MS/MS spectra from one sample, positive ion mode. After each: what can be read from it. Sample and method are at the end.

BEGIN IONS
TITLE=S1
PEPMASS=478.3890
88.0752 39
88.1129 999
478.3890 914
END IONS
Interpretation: Best ion formula, uncertain: C29H52NO4+. Class: Steroids and steroid derivatives. Confidence 0.63. Retention 6.0 min.
Peak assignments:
m/z 478.3890 C29H52NO4+ (precursor)
m/z 88.1129 C5H14N+

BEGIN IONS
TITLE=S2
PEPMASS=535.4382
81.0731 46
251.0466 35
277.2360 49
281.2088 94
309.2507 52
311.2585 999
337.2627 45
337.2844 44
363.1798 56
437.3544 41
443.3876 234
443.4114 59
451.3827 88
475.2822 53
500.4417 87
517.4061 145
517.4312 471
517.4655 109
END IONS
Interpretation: Best ion formula, uncertain: C33H59O5+. Retention 6.1 min.
Peak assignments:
m/z 443.4114 C27H55O4+ loss of C6H4O
m/z 443.3876 C30H51O2+ loss of C3H8O3
m/z 311.2585 C19H35O3+
m/z 277.2360 C15H33O4+

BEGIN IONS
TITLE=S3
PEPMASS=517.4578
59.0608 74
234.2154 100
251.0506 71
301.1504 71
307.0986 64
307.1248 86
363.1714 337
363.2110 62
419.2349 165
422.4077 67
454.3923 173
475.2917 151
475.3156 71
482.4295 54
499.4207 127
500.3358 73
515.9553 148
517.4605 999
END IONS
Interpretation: Best ion formula, uncertain: C29H61N2O5+. Another ion of the same compound would help confirm this. Retention 5.4 min.

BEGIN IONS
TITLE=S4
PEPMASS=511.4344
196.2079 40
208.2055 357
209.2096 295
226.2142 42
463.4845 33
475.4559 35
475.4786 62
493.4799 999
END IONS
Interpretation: Best ion formula, uncertain: C31H59O5+. Another ion of the same compound would help confirm this. Much of the strong signal is not assigned to this ion. Retention 6.3 min.

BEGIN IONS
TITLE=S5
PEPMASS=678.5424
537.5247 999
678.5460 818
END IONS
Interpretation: Best ion formula, uncertain: C37H77NO7P+. Class: Glycerophospholipids. Confidence 0.73. Retention 7.3 min.
Peak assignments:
m/z 678.5460 C37H77NO7P+ (precursor)
m/z 537.5247 C35H69O3+

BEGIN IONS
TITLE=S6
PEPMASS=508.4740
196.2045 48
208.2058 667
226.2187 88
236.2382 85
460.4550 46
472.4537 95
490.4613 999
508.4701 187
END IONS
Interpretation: C32H62NO3+; most likely C32H61NO3 as [M+H]+. No structure assigned. Class: Sphingolipids. Confidence 0.70. Retention 5.7 min.
Peak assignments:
m/z 508.4701 C32H62NO3+ (precursor)
m/z 490.4613 C32H60NO2+ loss of H2O
m/z 472.4537 C32H58NO+ loss of 2 H2O
m/z 236.2382 C16H30N+
m/z 208.2058 C14H26N+
m/z 196.2045 C13H26N+

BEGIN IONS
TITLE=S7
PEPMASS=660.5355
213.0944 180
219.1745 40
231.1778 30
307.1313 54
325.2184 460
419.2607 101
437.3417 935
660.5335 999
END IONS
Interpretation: C44H70NO3+; most likely C44H66O3 as [M+NH4]+. No structure assigned. Confidence 0.70. Retention 6.7 min.
Peak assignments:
m/z 660.5335 C44H70NO3+ (precursor)
m/z 437.3417 C30H45O2+
m/z 419.2607 C28H35O3+
m/z 325.2184 C22H29O2+
m/z 307.1313 C20H19O3+
m/z 219.1745 C15H23O+
Structure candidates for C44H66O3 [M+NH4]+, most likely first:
CC(C)(C)CC(C)(C)c1ccc(O)c(Cc2cc(C(C)(C)CC(C)(C)C)cc(Cc3cc(C(C)(C)CC(C)(C)C)ccc3O)c2O)c1, p=0.20
2,6-bis[(2-hydroxy-5-octylphenyl)methyl]-4-octylphenol, CCCCCCCCc1ccc(O)c(Cc2cc(CCCCCCCC)cc(Cc3cc(CCCCCCCC)ccc3O)c2O)c1, p=0.03
CC(C)(C)CC(C)(C)c1ccc(OC(C)(Oc2ccc(C(C)(C)CC(C)(C)C)cc2)Oc2ccc(C(C)(C)CC(C)(C)C)cc2)cc1, p=0.03
none of these, p=0.74

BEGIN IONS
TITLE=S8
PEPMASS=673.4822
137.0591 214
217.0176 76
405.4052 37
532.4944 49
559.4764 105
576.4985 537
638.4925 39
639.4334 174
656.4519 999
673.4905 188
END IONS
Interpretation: Losses from the precursor: NH3 to 656.4519. Candidate ion formulas, none certain: C34H70N2NaO7S+, score 0.09. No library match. Retention 5.8 min.

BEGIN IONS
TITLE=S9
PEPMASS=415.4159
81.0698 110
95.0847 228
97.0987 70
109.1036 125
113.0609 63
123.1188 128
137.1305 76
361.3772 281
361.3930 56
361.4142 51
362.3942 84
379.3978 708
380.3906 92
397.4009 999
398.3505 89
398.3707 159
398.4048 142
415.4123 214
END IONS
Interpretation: Best ion formula, uncertain: C26H55O3+. Another ion of the same compound would help confirm this. Retention 5.9 min.

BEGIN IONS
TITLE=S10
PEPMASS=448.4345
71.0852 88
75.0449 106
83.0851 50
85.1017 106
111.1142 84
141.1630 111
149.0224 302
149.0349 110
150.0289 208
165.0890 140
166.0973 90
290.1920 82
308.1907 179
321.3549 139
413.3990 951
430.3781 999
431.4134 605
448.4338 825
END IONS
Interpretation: Losses from the precursor: H2O + NH3 to 413.3990. Fragments with one fitting formula: 141.1630 C10H21+, 85.1017 C6H13+, 83.0851 C6H11+, 75.0449 C3H7O2+, 71.0852 C5H11+. No confident formula. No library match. Retention 5.5 min.

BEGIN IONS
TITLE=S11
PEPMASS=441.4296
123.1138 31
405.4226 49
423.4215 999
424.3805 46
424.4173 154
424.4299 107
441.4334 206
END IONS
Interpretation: Candidate ion formulas, none certain: C28H57O3+, score 0.95. Top candidate: [M+H]+ of C28H56O3. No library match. Retention 6.7 min.

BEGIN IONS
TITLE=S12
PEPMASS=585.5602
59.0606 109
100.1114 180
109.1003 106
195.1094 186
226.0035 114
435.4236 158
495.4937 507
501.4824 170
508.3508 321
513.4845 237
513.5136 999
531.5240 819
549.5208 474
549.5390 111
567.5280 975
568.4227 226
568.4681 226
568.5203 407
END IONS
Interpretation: Losses from the precursor: 2 H2O to 549.5390. Fragments with one fitting formula: 100.1114 C6H14N+, 59.0606 C2H7N2+. No confident formula. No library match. Retention 5.4 min.

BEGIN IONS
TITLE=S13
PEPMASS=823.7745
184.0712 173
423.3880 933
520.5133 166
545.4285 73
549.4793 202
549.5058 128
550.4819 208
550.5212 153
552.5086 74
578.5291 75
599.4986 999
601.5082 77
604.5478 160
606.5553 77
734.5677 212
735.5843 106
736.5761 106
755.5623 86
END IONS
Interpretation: Composition C50H104NaO6+; not identified further. Another ion of the same compound would help confirm this. Retention 6.2 min.

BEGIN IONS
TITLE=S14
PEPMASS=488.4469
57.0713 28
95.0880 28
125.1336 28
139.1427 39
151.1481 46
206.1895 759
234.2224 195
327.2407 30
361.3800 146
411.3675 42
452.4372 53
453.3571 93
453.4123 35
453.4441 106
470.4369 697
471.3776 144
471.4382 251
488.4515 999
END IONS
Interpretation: Losses from the precursor: H2O to 470.4369. Fragments with one fitting formula: 151.1481 C11H19+. No confident formula. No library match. Retention 5.4 min.

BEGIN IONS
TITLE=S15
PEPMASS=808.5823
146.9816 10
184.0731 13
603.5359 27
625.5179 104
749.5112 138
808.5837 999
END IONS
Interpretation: Best ion formula, uncertain: C44H84NNaO8P+. Class: Glycerophospholipids. Confidence 0.64. Retention 7.2 min.
Peak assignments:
m/z 808.5837 C44H84NNaO8P+ (precursor)
m/z 749.5112 C41H75NaO8P+ loss of C3H9N
m/z 146.9816 C2H5NaO4P+

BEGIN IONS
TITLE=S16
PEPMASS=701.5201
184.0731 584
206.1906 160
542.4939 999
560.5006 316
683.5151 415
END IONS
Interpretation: Best ion formula, uncertain: C38H74N2O7P+. Confidence 0.60. Retention 5.6 min.
Peak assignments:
m/z 683.5151 C38H72N2O6P+ loss of H2O
m/z 542.4939 C36H64NO2+
m/z 206.1906 C14H24N+
m/z 184.0731 C5H15NO4P+

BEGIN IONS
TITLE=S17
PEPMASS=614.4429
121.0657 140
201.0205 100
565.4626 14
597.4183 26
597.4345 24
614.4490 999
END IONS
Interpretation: Losses from the precursor: NH3 to 597.4183. Candidate ion formulas, none certain: C37H60NO6+, score 0.62. Top candidate: [M+NH4]+ of C37H56O6. Assuming C37H60NO6+: assigned ions: 597.4183 C37H57O6+, 121.0657 C8H9O+. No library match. Retention 5.9 min.

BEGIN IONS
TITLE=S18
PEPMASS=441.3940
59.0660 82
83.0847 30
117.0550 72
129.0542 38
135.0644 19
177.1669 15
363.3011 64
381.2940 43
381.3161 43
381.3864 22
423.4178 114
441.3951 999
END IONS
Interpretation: Fragments with one fitting formula: 117.0550 C5H9O3+, 83.0847 C6H11+. No confident formula. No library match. Retention 5.4 min.

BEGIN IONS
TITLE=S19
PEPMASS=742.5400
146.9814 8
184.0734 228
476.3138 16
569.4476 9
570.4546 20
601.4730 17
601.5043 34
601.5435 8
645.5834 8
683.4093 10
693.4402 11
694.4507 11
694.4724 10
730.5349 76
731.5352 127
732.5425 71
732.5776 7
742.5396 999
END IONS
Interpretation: C41H77NO8P+; most likely C41H76NO8P as [M+H]+. No structure assigned. Class: Glycerophospholipids. Confidence 0.76. Retention 5.6 min.
Peak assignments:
m/z 742.5396 C41H77NO8P+ (precursor)
m/z 601.4730 C38H66O3P+
m/z 476.3138 C24H47NO6P+
m/z 184.0734 C5H15NO4P+

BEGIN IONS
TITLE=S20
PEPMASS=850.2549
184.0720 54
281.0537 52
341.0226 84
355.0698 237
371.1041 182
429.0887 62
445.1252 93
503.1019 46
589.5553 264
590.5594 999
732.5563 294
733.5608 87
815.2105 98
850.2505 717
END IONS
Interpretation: Reads as siloxane background ion. This scan alone may not settle the call. Confidence 0.93. Retention 6.2 min.

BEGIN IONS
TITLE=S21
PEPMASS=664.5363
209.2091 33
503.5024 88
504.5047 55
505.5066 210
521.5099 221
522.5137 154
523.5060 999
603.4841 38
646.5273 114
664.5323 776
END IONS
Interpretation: Losses from the precursor: H2O to 646.5273. Candidate ion formulas, none certain: C35H75N3O6P+, score 0.29. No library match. Retention 6.1 min.

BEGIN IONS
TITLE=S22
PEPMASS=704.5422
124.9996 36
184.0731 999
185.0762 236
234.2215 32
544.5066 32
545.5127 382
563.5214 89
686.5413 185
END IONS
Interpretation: Best ion formula, uncertain: C38H76N2O7P+. The selected precursor is its M+1 isotope peak. Confidence 0.81. Retention 6.2 min.

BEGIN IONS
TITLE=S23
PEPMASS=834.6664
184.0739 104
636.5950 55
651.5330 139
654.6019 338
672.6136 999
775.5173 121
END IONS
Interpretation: Losses from the precursor: C6H10O5 to 672.6136, C6H12O6 to 654.6019. No confident formula. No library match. Retention 7.2 min.

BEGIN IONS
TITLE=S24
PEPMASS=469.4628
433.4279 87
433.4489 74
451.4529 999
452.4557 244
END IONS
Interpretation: Losses from the precursor: H2O to 451.4529. Candidate ion formulas, none certain: C30H61O3+, score 0.92. Top candidate: [M+H]+ of C30H60O3. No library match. Retention 7.4 min.

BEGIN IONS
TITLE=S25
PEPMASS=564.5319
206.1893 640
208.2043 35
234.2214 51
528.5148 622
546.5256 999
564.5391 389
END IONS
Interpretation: Tentatively the lipid Cer 36:2;O2 (C36H69NO3, [M+H]+). Confidence 0.58. Retention 7.3 min.
Peak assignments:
m/z 564.5391 C36H70NO3+ (precursor)
m/z 546.5256 C36H68NO2+ loss of H2O
m/z 528.5148 C36H66NO+ loss of 2 H2O
m/z 234.2214 C16H28N+
m/z 206.1893 C14H24N+

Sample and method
Sample origin: Aedes albopictus
Study design: Aedes albopictus were reared under short-day (diapause-inducing) or long-day (diapause-averting) photoperiod. Eggs were snap-frozen 11 days after oviposition. The study compares metabolomic and lipidomic profiles of diapausing and non-diapausing eggs.
Treatment: long day photoperiod (16h light:8h dark), non-diapause
Material: eggs
Method: QTOF positive mode
Time: 11 days post-oviposition
Project: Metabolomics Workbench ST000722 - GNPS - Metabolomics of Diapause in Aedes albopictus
